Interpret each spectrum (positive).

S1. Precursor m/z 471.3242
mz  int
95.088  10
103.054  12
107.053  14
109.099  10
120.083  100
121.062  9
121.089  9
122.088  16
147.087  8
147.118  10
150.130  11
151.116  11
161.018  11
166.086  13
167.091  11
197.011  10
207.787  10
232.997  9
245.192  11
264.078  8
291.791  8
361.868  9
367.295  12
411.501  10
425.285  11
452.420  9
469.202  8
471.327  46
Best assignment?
Mass differences fit C2H6O to 425.285. Low-mass fragments fit 147.118 C11H15+. Formula: undetermined. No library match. Retention time: 9.9 min.

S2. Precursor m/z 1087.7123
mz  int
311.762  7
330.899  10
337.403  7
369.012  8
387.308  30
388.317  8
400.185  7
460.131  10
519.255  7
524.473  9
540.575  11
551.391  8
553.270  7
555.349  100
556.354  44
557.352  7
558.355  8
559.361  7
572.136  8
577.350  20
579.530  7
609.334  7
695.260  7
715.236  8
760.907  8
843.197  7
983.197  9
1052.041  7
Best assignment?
Ion formula probably C56H104NaO18+. A better scan would help confirm this. Much of the strong signal is not assigned to this ion. Retention time: 8.2 min.

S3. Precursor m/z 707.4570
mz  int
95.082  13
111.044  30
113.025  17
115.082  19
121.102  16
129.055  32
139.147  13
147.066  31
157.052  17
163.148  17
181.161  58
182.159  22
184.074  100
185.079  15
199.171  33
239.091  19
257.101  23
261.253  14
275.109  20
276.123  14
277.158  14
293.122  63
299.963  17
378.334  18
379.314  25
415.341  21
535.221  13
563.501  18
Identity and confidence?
Low-mass fragments fit 163.148 C12H19+, 139.147 C10H19+, 121.102 C9H13+, 113.025 C5H5O3+. Formula: undetermined. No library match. Retention time: 8.3 min.

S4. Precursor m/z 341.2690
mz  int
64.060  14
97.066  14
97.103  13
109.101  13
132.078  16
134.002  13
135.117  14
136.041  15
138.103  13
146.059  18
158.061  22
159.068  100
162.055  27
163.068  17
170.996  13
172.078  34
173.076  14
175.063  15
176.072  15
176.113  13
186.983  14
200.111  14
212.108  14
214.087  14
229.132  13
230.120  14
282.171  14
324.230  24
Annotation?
Ion formula probably C20H37O4+. This spectrum alone may not be enough to confirm it. Much of the strong signal is not assigned to this ion. Retention time: 7.4 min.

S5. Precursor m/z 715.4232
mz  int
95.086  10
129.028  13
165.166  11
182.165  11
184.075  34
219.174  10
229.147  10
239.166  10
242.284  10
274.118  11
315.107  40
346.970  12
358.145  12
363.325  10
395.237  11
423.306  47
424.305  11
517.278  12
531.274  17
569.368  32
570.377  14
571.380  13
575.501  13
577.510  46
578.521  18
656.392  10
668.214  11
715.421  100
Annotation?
Mass differences fit C6H10O4 to 569.368. Low-mass fragments fit 95.086 C7H11+. Formula: undetermined. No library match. Retention time: 7.9 min.

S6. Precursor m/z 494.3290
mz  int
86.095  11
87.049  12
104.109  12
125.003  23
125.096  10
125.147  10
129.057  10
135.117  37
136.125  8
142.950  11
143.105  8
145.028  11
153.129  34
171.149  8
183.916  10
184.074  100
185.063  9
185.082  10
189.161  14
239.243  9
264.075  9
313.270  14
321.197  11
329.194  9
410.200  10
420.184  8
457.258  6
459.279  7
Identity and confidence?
Low-mass fragments fit 135.117 C10H15+, 86.095 C5H12N+. Formula: undetermined. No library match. Retention time: 6.7 min.

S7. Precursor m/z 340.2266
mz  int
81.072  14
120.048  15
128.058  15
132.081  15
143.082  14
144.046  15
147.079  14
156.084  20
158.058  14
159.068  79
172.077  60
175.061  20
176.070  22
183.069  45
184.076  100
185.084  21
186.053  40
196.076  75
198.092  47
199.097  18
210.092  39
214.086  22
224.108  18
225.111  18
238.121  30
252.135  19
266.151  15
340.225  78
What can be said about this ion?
Low-mass fragments fit 132.081 C9H10N+. Formula candidates: C22H30NO2+ (score 0.78, explains 72%). Top candidate: [M+H]+ of C22H29NO2. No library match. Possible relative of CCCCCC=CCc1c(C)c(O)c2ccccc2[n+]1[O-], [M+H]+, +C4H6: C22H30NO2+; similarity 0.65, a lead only. Retention time: 7.1 min.

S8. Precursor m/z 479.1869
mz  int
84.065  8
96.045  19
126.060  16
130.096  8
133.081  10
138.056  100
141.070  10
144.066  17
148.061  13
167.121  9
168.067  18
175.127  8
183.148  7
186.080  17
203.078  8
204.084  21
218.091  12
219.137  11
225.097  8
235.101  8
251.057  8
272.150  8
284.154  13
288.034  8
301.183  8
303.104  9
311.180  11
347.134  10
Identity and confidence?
Likely formula C19H30N2O12 ([M+H]+, ion C19H31N2O12+). Estimated probability 0.75. Retention time: 0.8 min.
Structure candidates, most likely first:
  (NAG)(NAM)-None, CC(=O)NC1C(OC2C(CO)OC(O)C(NC(C)=O)C2OC(C)C(=O)O)OC(CO)C(O)C1O as [M+H-H2O]+ 13%
  (NAG)(anNAM)-None, CC(=O)NC1C(OC2C3COC(O3)C(NC(C)=O)C2OC(C)C(=O)O)OC(CO)C(O)C1O as [M+H]+ 7%
  none of these 80%

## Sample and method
Species named by the depositors: Homo sapiens
Acquired on: maXis
Preparation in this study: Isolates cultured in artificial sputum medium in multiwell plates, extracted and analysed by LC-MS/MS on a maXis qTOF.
Medium: artificial sputum medium
Material: culture
Data set: CF Strains ASM Media
